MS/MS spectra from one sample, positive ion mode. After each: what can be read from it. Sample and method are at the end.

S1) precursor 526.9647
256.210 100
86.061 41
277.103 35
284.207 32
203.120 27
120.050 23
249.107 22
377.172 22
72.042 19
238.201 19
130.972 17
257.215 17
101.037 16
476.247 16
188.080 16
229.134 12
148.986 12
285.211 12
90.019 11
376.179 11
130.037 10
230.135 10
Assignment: Not annotated. Elutes at 4.2 min.

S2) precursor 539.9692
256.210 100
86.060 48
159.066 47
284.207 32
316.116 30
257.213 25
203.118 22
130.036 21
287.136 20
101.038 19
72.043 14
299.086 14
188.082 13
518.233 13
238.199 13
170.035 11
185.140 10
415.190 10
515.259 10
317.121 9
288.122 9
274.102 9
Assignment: Low-mass fragments fit 159.066 C8H7N4+, 86.060 C4H8NO+. Elutes at 4.2 min.

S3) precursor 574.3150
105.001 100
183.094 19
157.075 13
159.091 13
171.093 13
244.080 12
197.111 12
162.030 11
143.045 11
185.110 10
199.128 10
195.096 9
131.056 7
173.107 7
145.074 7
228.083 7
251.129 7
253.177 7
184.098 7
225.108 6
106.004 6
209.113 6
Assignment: Low-mass fragments fit 173.107 C11H13N2+, 159.091 C10H11N2+. Elutes at 4.5 min.

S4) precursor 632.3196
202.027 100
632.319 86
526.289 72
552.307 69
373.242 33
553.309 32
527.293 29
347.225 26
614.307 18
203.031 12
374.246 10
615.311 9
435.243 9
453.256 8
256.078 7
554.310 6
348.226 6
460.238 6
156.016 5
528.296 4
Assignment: Precursor loses H2O to 614.307. Elutes at 4.6 min.

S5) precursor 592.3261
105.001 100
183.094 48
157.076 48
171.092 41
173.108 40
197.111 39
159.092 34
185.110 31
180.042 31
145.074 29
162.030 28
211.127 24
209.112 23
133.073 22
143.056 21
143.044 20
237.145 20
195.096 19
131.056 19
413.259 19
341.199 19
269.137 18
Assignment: Low-mass fragments fit 173.108 C11H13N2+, 171.092 C11H11N2+, 159.092 C10H11N2+, 157.076 C10H9N2+. Possible markers: 159.092 (tryptophan immonium). Elutes at 4.6 min.

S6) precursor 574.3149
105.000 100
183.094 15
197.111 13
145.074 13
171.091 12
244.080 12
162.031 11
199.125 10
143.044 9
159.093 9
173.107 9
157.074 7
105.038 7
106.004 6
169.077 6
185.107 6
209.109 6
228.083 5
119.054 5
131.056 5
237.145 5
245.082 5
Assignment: Low-mass fragments fit 173.107 C11H13N2+, 171.091 C11H11N2+. Elutes at 4.6 min.

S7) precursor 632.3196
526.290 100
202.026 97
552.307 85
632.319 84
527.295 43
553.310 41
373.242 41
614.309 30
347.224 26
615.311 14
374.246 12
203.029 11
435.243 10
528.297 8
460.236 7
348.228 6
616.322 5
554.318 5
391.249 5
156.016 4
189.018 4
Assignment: Precursor loses H2O to 614.309. Elutes at 4.7 min.

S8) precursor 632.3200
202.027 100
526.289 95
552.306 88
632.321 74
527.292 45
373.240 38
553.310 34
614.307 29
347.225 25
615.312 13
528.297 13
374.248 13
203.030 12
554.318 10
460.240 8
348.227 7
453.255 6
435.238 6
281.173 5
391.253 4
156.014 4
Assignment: Precursor loses H2O to 614.307. Elutes at 4.7 min.

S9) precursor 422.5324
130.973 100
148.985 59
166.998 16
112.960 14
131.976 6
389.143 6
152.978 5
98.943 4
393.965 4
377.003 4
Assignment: Likely inorganic or metal-containing ion. Confidence 0.80. Elutes at 4.7 min.

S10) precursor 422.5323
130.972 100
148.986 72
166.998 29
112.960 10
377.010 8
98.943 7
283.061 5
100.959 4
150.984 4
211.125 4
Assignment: Likely inorganic or metal-containing ion. Confidence 0.80. Elutes at 4.8 min.

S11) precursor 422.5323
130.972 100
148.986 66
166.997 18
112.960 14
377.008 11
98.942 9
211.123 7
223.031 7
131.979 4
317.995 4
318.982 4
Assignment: Likely inorganic or metal-containing ion. Confidence 0.80. Elutes at 4.8 min.

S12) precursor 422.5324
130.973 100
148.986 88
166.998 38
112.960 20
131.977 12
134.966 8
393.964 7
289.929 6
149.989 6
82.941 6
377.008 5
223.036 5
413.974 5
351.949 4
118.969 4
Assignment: Likely inorganic or metal-containing ion. Confidence 0.80. Elutes at 4.8 min.

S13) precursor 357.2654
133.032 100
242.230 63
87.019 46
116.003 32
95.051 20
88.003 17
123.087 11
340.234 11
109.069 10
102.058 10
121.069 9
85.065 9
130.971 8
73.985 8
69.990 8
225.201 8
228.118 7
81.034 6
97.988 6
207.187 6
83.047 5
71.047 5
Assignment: Low-mass fragments fit 85.065 C5H9O+, 81.034 C5H5O+. Elutes at 5.0 min.

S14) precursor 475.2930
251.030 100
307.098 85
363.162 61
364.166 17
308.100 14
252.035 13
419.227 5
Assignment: Ion formula probably C26H35N8O+. This ion alone may not settle the call. Some main peaks are unassigned, so the spectrum may be mixed. Elutes at 5.7 min.

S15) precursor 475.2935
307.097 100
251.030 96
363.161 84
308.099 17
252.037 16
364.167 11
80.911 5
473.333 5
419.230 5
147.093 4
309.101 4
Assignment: Ion formula probably C26H35N8O+. This ion alone may not settle the call. Some main peaks are unassigned, so the spectrum may be mixed. Elutes at 5.9 min.

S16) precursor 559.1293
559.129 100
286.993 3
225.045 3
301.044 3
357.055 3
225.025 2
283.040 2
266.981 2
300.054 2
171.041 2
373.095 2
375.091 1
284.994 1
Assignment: Ion formula probably C26H25ClN6NaO3S+. A better scan would help confirm this. Confidence 0.69. Elutes at 6.2 min.
Chance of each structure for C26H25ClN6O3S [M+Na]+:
- N#CCCN(C1CCCC1)S(=O)(=O)c1ccc(Nc2ncc3c(n2)-c2ccc(Cl)cc2NC(=O)C3)cc1, p=8%
- [C-]#[N+]CCN(C1CCCC1)S(=O)(=O)c1ccc(Nc2ncc3c(n2)-c2ccc(Cl)cc2NC(=O)C3)cc1, p=3%
- not listed, p=89%
Peak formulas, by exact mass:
- 559.129 = precursor
- 225.025 = C10H10ClN2S+

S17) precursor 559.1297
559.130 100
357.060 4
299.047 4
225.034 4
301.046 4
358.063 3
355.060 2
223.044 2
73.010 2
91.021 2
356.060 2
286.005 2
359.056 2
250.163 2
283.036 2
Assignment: Ion formula probably C26H25ClN6NaO3S+. A better scan would help confirm this. Confidence 0.69. Elutes at 6.2 min.
Chance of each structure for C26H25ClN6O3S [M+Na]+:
- N#CCCN(C1CCCC1)S(=O)(=O)c1ccc(Nc2ncc3c(n2)-c2ccc(Cl)cc2NC(=O)C3)cc1, p=8%
- [C-]#[N+]CCN(C1CCCC1)S(=O)(=O)c1ccc(Nc2ncc3c(n2)-c2ccc(Cl)cc2NC(=O)C3)cc1, p=3%
- not listed, p=89%
Peak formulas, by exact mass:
- 559.130 = precursor
- 359.056 = C19H13ClN2NaO2+
- 91.021 = C3H7OS+
- 73.010 = C3H5S+

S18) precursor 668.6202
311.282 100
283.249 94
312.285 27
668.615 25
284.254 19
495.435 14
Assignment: Ion formula probably C41H82NO5+. A better scan would help confirm this. Elutes at 6.5 min.

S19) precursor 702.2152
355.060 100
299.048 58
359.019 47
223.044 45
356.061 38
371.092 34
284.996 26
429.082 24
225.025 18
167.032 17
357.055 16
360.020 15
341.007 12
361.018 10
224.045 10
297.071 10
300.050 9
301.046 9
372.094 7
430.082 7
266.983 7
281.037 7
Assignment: Formula candidates: C30H35F3N3O13+ (score 0.76, explains 100%); C32H36N3O15+ (score 0.23, explains 96%). Top candidate: [M+H]+ of C30H34F3N3O13. Under C30H35F3N3O13+: fragments: 281.037 C12H7F2N2O4+, 225.025 C6H9O9+, 167.032 C6H6F3O2+. Elutes at 6.9 min.

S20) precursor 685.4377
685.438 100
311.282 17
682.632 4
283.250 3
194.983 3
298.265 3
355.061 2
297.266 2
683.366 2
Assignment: Ion formula probably C37H67O7P2+. A better scan would help confirm this. Elutes at 7.0 min.

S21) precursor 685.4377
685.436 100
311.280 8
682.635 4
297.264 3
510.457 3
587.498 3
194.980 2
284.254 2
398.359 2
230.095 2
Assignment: Ion formula probably C37H67O7P2+. A better scan would help confirm this. Elutes at 7.1 min.

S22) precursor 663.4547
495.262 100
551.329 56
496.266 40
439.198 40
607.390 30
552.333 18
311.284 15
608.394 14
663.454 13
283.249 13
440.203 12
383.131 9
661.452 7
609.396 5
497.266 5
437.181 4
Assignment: Composition C42H64O4P+; not identified further. A better scan would help confirm this. Elutes at 7.2 min.

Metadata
Source given for the study: Skin microbe isolates
MS platform: impact HD
Sample: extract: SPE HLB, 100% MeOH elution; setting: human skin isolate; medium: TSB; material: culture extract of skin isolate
Dataset: Human Skin Microbiome Isolates
Tags: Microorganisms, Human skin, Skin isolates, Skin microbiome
